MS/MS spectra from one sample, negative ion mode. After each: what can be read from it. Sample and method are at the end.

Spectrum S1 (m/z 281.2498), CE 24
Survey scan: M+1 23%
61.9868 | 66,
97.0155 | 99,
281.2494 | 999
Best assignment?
Best ion formula, uncertain: C18H33O2-. A better scan would help confirm this. Elutes at 8.0 min.

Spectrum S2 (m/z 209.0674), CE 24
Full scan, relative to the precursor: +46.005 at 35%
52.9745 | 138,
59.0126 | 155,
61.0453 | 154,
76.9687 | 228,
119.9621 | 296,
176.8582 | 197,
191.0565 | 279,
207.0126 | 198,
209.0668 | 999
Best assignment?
Reads as inorganic or metal-containing ion. A better scan would help confirm this. Elutes at 8.0 min.

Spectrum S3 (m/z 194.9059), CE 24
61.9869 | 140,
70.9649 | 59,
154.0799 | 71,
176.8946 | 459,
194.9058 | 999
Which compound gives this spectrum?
Reads as inorganic or metal-containing ion. Elutes at 8.0 min.

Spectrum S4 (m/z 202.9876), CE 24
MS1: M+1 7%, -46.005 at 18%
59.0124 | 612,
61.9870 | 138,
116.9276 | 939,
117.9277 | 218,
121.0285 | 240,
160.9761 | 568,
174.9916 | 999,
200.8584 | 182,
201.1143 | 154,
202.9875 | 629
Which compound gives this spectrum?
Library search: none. Formula: undetermined. Mass differences fit CO to 174.9916, C2H2O to 160.9761. Elutes at 8.0 min.

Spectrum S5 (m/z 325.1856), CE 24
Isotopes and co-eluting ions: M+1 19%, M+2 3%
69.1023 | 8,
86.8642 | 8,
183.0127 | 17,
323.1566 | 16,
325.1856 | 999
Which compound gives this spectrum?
Best ion formula, uncertain: C18H29O3S-. A better scan would help confirm this. Elutes at 8.0 min.

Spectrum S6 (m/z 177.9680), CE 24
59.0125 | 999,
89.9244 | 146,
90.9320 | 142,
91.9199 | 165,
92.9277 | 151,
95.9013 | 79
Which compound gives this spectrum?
Reads as inorganic or metal-containing ion. Elutes at 8.0 min.

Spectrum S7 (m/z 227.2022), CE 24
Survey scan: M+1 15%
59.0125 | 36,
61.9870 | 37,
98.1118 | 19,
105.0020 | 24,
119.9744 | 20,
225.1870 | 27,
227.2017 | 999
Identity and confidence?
Best ion formula, uncertain: C14H27O2-. A better scan would help confirm this. Elutes at 8.0 min.

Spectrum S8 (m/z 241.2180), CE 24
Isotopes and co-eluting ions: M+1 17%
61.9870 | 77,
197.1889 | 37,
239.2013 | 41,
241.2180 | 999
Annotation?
Composition C15H29O2-; not identified further. A better scan would help confirm this. Elutes at 8.0 min.

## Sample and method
Species: Homo sapiens
MS platform: Thermo Q Exactive Orbitrap
Preparation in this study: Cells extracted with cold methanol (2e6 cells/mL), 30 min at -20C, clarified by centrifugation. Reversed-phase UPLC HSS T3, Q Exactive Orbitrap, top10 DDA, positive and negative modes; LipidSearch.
Strain: mobilized peripheral blood CD34+ cells
Material: cultured cells
Run details: chromatography: Reversed phase; ACQUITY UPLC HSS T3 (150 x 2.1mm,1.8um); group: mPB-CD34+
Title: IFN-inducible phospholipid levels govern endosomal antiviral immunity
